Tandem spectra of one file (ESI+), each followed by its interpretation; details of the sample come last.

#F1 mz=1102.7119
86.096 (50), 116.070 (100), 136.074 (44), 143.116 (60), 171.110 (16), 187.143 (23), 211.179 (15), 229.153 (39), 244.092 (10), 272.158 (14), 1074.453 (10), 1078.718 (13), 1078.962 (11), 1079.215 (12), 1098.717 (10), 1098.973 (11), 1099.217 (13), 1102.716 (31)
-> By mass alone: 116.070 C5H10NO2+, 86.096 C5H12N+. RT = 5.3 min

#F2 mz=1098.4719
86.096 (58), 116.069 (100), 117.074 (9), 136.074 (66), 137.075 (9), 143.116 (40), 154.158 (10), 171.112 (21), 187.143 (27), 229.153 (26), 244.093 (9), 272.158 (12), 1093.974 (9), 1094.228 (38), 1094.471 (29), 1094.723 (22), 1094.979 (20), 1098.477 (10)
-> By mass alone: 154.158 C10H20N+, 116.069 C5H10NO2+, 86.096 C5H12N+. RT = 5.4 min

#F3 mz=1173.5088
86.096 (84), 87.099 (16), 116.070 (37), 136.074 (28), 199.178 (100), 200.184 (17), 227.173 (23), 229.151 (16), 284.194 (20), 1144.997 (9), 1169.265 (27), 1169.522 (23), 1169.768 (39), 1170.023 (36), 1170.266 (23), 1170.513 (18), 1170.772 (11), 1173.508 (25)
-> By mass alone: 116.070 C5H10NO2+, 86.096 C5H12N+. RT = 5.4 min

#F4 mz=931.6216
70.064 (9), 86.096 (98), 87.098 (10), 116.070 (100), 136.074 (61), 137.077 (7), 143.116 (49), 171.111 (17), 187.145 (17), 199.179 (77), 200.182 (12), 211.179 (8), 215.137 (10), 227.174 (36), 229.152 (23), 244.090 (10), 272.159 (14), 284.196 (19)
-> Tentatively glycocholic acid, CC(CCC(=O)NCC(=O)O)C1CCC2C3C(O)CC4CC(O)CCC4(C)C3CC(O)C12C (C26H43NO6, [2M+H]+). This ion alone may not settle the call. Confidence 0.62. RT = 5.4 min.
Peak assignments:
70.064 C4H8N+
86.096 C5H12N+
116.070 C5H10NO2+
136.074 C8H10NO+
143.116 C7H15N2O+
171.111 C8H15N2O2+
199.179 C11H23N2O+
211.179 C12H23N2O+
215.137 C10H19N2O3+
227.174 C12H23N2O2+
229.152 C11H21N2O3+

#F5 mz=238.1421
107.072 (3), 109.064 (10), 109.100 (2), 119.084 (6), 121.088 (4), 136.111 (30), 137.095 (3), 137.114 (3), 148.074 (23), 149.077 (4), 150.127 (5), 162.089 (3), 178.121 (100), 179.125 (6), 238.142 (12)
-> Likely formula C13H19NO3 ([M+H]+, ion C13H20NO3+). Confidence 0.85. RT = 5.4 min.
Peak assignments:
109.064 C7H9O+
119.084 C9H11+
136.111 C9H14N+
148.074 C9H10NO+ (C4H10O2 lost)
150.127 C10H16N+ (C3H4O3 lost)
178.121 C11H16NO+ (C2H4O2 lost)
238.142 precursor

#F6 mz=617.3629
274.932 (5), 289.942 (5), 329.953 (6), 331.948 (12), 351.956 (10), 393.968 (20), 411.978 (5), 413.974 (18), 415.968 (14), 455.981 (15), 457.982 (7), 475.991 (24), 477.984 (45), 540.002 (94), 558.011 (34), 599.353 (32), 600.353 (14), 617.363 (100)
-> Tentative composition C33H54NaO9+. This ion alone may not settle the call. Some main peaks are unassigned, so the spectrum may be mixed. RT = 5.5 min

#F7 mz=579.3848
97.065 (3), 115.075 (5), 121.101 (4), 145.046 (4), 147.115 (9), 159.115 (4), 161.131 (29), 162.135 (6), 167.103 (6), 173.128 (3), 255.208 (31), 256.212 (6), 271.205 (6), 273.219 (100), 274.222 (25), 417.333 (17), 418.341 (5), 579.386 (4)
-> Likely Timosaponin a1, CC1CCC2(OC1)OC1CC3C4CCC5CC(OC6OC(CO)C(O)C(O)C6O)CCC5(C)C4CCC3(C)C1C2C or a close isomer (C33H54O8, [M+H]+). Confidence 0.71. RT = 5.6 min.
Possible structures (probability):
Timosaponin a1, CC1CCC2(OC1)OC1CC3C4CCC5CC(OC6OC(CO)C(O)C(O)C6O)CCC5(C)C4CCC3(C)C1C2C as [M+H]+ (0.18)
Asparagoside B, CC(CCC1(O)OC2CC3C4CCC5CC(O)CCC5(C)C4CCC3(C)C2C1C)COC1OC(CO)C(O)C(O)C1O as [M+H-H2O]+ (0.07)
something else (0.75)
Peak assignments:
115.075 C6H11O2+
121.101 C9H13+
147.115 C11H15+
161.131 C12H17+
255.208 C19H27+
271.205 C19H27O+
273.219 C19H29O+
417.333 C27H45O3+
579.386 precursor

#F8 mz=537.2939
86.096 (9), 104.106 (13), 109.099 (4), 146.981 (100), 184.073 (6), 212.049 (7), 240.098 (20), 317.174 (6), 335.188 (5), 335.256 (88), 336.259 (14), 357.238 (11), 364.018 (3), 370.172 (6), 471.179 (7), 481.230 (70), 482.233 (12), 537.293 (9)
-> Precursor loses C4H8 to 481.230. By mass alone: 104.106 C5H14NO+, 86.096 C5H12N+. RT = 6.4 min

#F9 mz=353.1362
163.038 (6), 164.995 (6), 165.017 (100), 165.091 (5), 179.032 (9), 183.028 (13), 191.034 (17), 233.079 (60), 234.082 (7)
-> Likely formula C21H20O5 ([M+H]+, ion C21H21O5+). Confidence 0.83. RT = 6.5 min.
Peak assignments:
163.038 C9H7O3+
165.017 C8H5O4+
165.091 C10H13O2+
179.032 C9H7O4+
183.028 C8H7O5+
191.034 C10H7O4+
233.079 C13H13O4+

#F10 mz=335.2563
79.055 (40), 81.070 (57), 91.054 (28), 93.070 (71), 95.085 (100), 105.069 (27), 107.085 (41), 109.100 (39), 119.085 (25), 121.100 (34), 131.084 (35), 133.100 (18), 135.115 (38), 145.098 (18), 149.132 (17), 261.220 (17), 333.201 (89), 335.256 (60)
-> Tentatively the lipid MG 18:3 (C21H36O4, [M+H-H2O]+). Confidence 0.66. RT = 6.9 min.
Peak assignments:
79.055 C6H7+
81.070 C6H9+
91.054 C7H7+
93.070 C7H9+
95.085 C7H11+
105.069 C8H9+
107.085 C8H11+
109.100 C8H13+
119.085 C9H11+
121.100 C9H13+
131.084 C10H11+
133.100 C10H13+
135.115 C10H15+
149.132 C11H17+
261.220 C18H29O+ (C3H6O2 lost)
335.256 precursor

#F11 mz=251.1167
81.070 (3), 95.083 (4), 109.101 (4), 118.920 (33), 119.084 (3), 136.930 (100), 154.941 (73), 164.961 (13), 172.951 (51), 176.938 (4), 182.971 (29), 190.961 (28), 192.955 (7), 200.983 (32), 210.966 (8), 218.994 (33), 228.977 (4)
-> Likely inorganic or metal-containing ion. Confidence 0.80. RT = 7.3 min

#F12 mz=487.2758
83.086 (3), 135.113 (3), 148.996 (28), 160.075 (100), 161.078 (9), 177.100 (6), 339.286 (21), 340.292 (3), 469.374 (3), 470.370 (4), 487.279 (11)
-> The ion is C23H45NaO7P+. This scan alone may not settle the call. Some main peaks are unassigned, so the spectrum may be mixed. RT = 7.8 min

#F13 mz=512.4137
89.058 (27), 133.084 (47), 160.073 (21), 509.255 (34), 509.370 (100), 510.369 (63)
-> Tentative composition C26H58NO8+. Some main peaks are unassigned, so the spectrum may be mixed. RT = 7.9 min

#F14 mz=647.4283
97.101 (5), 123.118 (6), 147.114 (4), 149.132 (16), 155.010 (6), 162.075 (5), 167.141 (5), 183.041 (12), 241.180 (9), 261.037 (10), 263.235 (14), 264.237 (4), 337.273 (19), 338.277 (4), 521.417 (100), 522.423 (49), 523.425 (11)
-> Likely formula C34H63O9P ([M+H]+, ion C34H64O9P+). Confidence 0.75. RT = 8.8 min.
Possible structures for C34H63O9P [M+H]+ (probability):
CCCCCC=CCC=CCCCCCCCC(=O)OC(COC(=O)CCCCCCCCCCO)COP(=O)(O)OCC (in silico) (0.11)
CCCCCC=CCC=CCCCCCCCC(=O)OCC(COP(=O)(O)OCC)OC(=O)CCCCCCCCCCO (in silico) (0.05)
something else (0.84)
Peak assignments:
97.101 C7H13+
123.118 C9H15+
147.114 C11H15+
149.132 C11H17+
167.141 C11H19O+
241.180 C14H25O3+
263.235 C18H31O+
337.273 C21H37O3+
521.417 C32H57O5+

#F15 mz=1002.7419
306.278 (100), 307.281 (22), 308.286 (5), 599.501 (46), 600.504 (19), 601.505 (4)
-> Likely formula C59H104NO9P ([M+H]+, ion C59H105NO9P+). Class: Glycerophospholipids. Confidence 0.94. RT = 8.9 min.
Possible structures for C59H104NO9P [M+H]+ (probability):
CCCCCC=CCC=CCCCCCCCC(=O)NCCOP(=O)(O)OCC(COC(=O)CCCCCCCC=CCC=CCCCCC)OC(=O)CCCCCCCC=CCC=CCCCCC (0.30)
CCCC=CCC=CCCCCCCCC(=O)OCC(COP(=O)(O)OCCNC(=O)CCCCCCCC=CCC=CCCCCC)OC(=O)CCCCCCCCCC=CCC=CCCCCC (0.06)
something else (0.64)
Peak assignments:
306.278 C20H36NO+
599.501 C39H67O4+

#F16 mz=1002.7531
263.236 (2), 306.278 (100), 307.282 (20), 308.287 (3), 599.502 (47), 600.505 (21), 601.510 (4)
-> Likely formula C59H104NO9P ([M+H]+, ion C59H105NO9P+). Class: Glycerophospholipids. Confidence 0.94. RT = 9.1 min.
Possible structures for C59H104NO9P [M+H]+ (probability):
CCCCCC=CCC=CCCCCCCCC(=O)NCCOP(=O)(O)OCC(COC(=O)CCCCCCCC=CCC=CCCCCC)OC(=O)CCCCCCCC=CCC=CCCCCC (0.30)
CCCC=CCC=CCCCCCCCC(=O)OCC(COP(=O)(O)OCCNC(=O)CCCCCCCC=CCC=CCCCCC)OC(=O)CCCCCCCCCC=CCC=CCCCCC (0.06)
something else (0.64)
Peak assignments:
306.278 C20H36NO+
599.502 C39H67O4+

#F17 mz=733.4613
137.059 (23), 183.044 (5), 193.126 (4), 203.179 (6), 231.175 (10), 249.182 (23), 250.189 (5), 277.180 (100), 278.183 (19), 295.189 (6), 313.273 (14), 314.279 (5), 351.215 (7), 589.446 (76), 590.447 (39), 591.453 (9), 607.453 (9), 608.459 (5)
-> Candidate ion formulas, none certain: C45H65O8+ (97% of fragment height). RT = 9.4 min

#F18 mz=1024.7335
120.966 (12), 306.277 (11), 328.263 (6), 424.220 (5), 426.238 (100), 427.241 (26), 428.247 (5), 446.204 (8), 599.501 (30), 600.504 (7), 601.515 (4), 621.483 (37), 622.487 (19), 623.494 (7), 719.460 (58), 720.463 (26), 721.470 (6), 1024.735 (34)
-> [M+Na]+ of C59H104NO9P; a weak lead is CCCCC=CCCCCCCCC(=O)OC(COC(=O)CCCCCCCCC=CCC=CCC=CCCCCC)COP(=O)(O)OCCNC(=O)CCCCCCCC=CCC=CCCCCC or something close to it. Class: Glycerophospholipids. This ion alone may not settle the call. Confidence 0.52. RT = 10.1 min

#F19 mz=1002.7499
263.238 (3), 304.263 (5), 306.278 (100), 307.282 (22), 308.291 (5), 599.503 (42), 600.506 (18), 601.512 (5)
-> Likely formula C59H104NO9P ([M+H]+, ion C59H105NO9P+). Class: Glycerophospholipids. Confidence 0.94. RT = 10.2 min.
Possible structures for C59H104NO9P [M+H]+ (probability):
CCCCCC=CCC=CCCCCCCCC(=O)NCCOP(=O)(O)OCC(COC(=O)CCCCCCCC=CCC=CCCCCC)OC(=O)CCCCCCCC=CCC=CCCCCC (0.30)
CCCC=CCC=CCCCCCCCC(=O)OCC(COP(=O)(O)OCCNC(=O)CCCCCCCC=CCC=CCCCCC)OC(=O)CCCCCCCCCC=CCC=CCCCCC (0.06)
something else (0.64)
Peak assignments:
304.263 C20H34NO+
306.278 C20H36NO+
308.291 C20H38NO+
599.503 C39H67O4+

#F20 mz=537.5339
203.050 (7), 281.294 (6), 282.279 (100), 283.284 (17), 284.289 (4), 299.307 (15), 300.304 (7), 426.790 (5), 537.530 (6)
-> [M+H]+ of C34H68N2O2; a weak lead is N-[2-(hexadecanoylamino)ethyl]hexadecanamide, CCCCCCCCCCCCCCCC(=O)NCCNC(=O)CCCCCCCCCCCCCCC or something close to it. Class: Fatty Acyls. Confidence 0.67. RT = 10.7 min.
Possible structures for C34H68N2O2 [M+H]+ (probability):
N-[2-(hexadecanoylamino)ethyl]hexadecanamide, CCCCCCCCCCCCCCCC(=O)NCCNC(=O)CCCCCCCCCCCCCCC (0.67)
something else (0.33)
Peak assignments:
281.294 C18H37N2+
282.279 C18H36NO+
299.307 C18H39N2O+
537.530 precursor

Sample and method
Source given for the study: food metagenome
Instrument: maXis
Study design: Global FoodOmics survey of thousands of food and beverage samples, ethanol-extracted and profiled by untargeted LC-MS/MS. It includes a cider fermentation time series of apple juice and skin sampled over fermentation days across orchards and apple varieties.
Material: food
Extract: ethanol-water
Method: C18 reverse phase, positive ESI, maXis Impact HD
Dataset: GFOP - Food - Plate1-26;28
MassIVE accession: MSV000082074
